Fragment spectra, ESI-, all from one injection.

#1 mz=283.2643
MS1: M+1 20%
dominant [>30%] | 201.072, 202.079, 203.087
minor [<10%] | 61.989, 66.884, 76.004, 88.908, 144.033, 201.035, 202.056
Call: Ion formula C18H35O2-; adduct and structure open. Much of the strong signal is not assigned to this ion. Observed at 172 s. Energy setting: 40.

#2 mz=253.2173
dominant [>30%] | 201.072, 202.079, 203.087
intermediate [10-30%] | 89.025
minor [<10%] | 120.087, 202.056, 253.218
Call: C16H29O2-; most likely C16H30O2 as [M-H]-. No structure assigned. Much of the strong signal is not assigned to this ion. The spectrum may be mixed. Observed at 172 s. Energy setting: 40.

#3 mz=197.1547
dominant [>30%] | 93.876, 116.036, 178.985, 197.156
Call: Ion formula C12H21O2-; adduct and structure open. Much of the strong signal is not assigned to this ion. The spectrum may be mixed. Observed at 172 s. Energy setting: 40.

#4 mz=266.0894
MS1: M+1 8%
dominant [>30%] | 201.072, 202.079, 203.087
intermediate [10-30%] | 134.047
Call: Best ion formula, uncertain: C10H12N5O4-. Much of the strong signal is not assigned to this ion. Observed at 172 s. Energy setting: 50.

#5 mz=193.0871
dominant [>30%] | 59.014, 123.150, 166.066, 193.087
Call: C11H13O3-; most likely C11H14O3 as [M-H]-. No structure assigned. The spectrum may be mixed. Observed at 173 s. Energy setting: 40.

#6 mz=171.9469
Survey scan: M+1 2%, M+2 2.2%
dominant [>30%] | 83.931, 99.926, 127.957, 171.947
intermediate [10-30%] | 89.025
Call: Reads as inorganic or metal-containing ion. (p = 0.80). Observed at 173 s. Energy setting: 40.

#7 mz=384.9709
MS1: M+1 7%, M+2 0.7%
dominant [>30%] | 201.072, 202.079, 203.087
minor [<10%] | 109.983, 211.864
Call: Formula candidates: C16H11Cl2O5S- (score 0.17, explains 88%). Observed at 173 s. Energy setting: 40.

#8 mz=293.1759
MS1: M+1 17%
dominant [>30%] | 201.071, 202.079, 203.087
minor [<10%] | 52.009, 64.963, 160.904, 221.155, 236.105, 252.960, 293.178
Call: Best ion formula, uncertain: C17H25O4-. Much of the strong signal is not assigned to this ion. Observed at 176 s. Energy setting: 40.

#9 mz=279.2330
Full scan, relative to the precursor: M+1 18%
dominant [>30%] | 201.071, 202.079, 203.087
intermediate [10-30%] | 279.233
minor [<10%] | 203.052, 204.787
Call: Best ion formula, uncertain: C18H31O2-. Much of the strong signal is not assigned to this ion. Observed at 176 s. Energy setting: 40.

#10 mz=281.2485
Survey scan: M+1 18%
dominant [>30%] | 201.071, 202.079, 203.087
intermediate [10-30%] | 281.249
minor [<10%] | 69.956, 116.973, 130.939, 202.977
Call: Ion formula C18H33O2-; adduct and structure open. Much of the strong signal is not assigned to this ion. Observed at 177 s. Energy setting: 40.

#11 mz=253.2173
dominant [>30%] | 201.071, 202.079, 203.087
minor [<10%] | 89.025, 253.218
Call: C16H29O2-; most likely C16H30O2 as [M-H]-. No structure assigned. Much of the strong signal is not assigned to this ion. The spectrum may be mixed. Observed at 177 s. Energy setting: 40.

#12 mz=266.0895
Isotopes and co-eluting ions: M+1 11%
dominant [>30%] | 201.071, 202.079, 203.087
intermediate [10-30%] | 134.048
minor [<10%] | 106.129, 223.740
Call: Best ion formula, uncertain: C10H12N5O4-. Much of the strong signal is not assigned to this ion. Observed at 178 s. Energy setting: 50.

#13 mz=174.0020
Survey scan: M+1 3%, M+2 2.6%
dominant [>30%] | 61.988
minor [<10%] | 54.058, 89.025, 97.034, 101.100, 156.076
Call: Reads as inorganic or metal-containing ion. A better scan would help confirm this. (p = 0.78). Observed at 178 s. Energy setting: 40.

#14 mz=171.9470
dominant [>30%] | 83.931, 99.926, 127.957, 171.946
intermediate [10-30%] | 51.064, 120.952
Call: Reads as inorganic or metal-containing ion. (p = 0.65). Observed at 179 s. Energy setting: 40.

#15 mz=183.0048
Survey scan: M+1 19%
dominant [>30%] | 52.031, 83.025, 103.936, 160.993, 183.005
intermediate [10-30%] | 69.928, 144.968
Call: Best ion formula, uncertain: C6H3N2O5-. Much of the strong signal is not assigned to this ion. Observed at 180 s. Energy setting: 40.

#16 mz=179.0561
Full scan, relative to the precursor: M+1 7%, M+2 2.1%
dominant [>30%] | 87.009 [C3H3O3- loss of C3H8O3], 117.020 [C4H5O4- loss of C2H6O2], 161.046 [C6H9O5- loss of H2O], 179.056 [precursor]
intermediate [10-30%] | 73.925
Call: Tentatively myo-Inositol, OC1C(O)C(O)C(O)C(O)C1O or a related isomer (C6H12O6, [M-H]-). (p = 0.53). Observed at 181 s. Energy setting: 30.
Chance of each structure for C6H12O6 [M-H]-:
myo-Inositol, OC1C(O)C(O)C(O)C(O)C1O (0.37)
something else (0.63)

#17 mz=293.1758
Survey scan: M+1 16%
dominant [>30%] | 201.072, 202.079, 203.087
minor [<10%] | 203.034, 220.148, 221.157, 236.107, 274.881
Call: Best ion formula, uncertain: C17H25O4-. Much of the strong signal is not assigned to this ion. Observed at 181 s. Energy setting: 40.

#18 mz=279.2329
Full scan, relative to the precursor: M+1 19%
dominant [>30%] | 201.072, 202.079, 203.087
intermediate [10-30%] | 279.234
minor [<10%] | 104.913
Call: Best ion formula, uncertain: C18H31O2-. Much of the strong signal is not assigned to this ion. Observed at 181 s. Energy setting: 40.

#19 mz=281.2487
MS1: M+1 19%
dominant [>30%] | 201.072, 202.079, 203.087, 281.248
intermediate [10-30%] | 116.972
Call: Ion formula C18H33O2-; adduct and structure open. Much of the strong signal is not assigned to this ion. Observed at 182 s. Energy setting: 40.

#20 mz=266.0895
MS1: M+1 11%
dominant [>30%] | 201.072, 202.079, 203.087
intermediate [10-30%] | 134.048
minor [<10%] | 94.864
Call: Best ion formula, uncertain: C10H12N5O4-. Much of the strong signal is not assigned to this ion. Observed at 183 s. Energy setting: 50.

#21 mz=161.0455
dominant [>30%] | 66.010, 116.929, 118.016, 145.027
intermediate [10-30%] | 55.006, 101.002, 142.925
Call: Ion formula C6H9O5-; adduct and structure open. This ion alone may not settle the call. Much of the strong signal is not assigned to this ion. The spectrum may be mixed. Observed at 183 s. Energy setting: 40.

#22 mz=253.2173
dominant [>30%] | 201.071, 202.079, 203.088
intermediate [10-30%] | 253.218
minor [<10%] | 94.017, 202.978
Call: C16H29O2-; most likely C16H30O2 as [M-H]-. No structure assigned. Much of the strong signal is not assigned to this ion. The spectrum may be mixed. Observed at 183 s. Energy setting: 40.

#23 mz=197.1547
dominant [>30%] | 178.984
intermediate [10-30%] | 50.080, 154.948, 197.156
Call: Ion formula C12H21O2-; adduct and structure open. Much of the strong signal is not assigned to this ion. The spectrum may be mixed. Observed at 184 s. Energy setting: 40.

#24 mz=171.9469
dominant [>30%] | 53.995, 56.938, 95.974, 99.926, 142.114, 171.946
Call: Reads as inorganic or metal-containing ion. A better scan would help confirm this. (p = 0.78). Observed at 184 s. Energy setting: 40.

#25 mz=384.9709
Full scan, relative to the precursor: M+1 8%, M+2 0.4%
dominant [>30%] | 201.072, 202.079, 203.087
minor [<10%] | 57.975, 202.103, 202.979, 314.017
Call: Formula candidates: C16H11Cl2O5S- (score 0.20, explains 84%). Observed at 184 s. Energy setting: 40.

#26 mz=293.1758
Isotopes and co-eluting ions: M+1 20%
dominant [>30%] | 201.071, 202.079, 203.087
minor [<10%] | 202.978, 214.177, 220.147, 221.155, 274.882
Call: Best ion formula, uncertain: C17H25O4-. Much of the strong signal is not assigned to this ion. Observed at 186 s. Energy setting: 40.

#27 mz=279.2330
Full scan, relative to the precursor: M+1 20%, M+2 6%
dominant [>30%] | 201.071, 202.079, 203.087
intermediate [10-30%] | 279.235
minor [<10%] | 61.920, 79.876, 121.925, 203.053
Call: Best ion formula, uncertain: C18H31O2-. Much of the strong signal is not assigned to this ion. Observed at 187 s. Energy setting: 40.

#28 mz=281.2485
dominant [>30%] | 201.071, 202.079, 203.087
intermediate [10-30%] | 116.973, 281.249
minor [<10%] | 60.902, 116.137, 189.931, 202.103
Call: Ion formula C18H33O2-; adduct and structure open. Much of the strong signal is not assigned to this ion. The spectrum may be mixed. Observed at 187 s. Energy setting: 40.

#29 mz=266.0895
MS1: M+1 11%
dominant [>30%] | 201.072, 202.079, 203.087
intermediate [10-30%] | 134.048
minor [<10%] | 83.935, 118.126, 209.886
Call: Best ion formula, uncertain: C10H12N5O4-. Much of the strong signal is not assigned to this ion. Observed at 189 s. Energy setting: 50.

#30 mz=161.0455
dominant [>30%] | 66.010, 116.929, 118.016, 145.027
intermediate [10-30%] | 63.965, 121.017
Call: Ion formula C6H9O5-; adduct and structure open. This ion alone may not settle the call. Much of the strong signal is not assigned to this ion. The spectrum may be mixed. Observed at 189 s. Energy setting: 40.

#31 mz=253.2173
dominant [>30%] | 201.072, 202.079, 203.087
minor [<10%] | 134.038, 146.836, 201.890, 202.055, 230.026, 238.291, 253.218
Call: C16H29O2-; most likely C16H30O2 as [M-H]-. No structure assigned. Much of the strong signal is not assigned to this ion. The spectrum may be mixed. Observed at 189 s. Energy setting: 40.

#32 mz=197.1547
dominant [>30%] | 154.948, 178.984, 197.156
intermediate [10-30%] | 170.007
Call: Ion formula C12H21O2-; adduct and structure open. Much of the strong signal is not assigned to this ion. The spectrum may be mixed. Observed at 189 s. Energy setting: 40.

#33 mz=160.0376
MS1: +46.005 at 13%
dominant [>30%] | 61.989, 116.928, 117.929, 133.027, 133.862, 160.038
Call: Ion formula C5H2N7-; adduct and structure open. A better scan would help confirm this. Much of the strong signal is not assigned to this ion. Observed at 191 s. Energy setting: 40.

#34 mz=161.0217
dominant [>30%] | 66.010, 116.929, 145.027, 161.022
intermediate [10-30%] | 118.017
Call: Best ion formula, uncertain: C5HN6O-. A better scan would help confirm this. The spectrum may be mixed. Observed at 191 s. Energy setting: 40.

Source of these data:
Instrument: Thermo Orbitrap Exploris 120
This injection: method: QC scan range m/z 150-400; run type: pooled QC; chromatography: HILIC; Atlantis Premier BEH Z-HILIC Column (2.1 × 100 mm, 1.7 μm); material: Colon
Study: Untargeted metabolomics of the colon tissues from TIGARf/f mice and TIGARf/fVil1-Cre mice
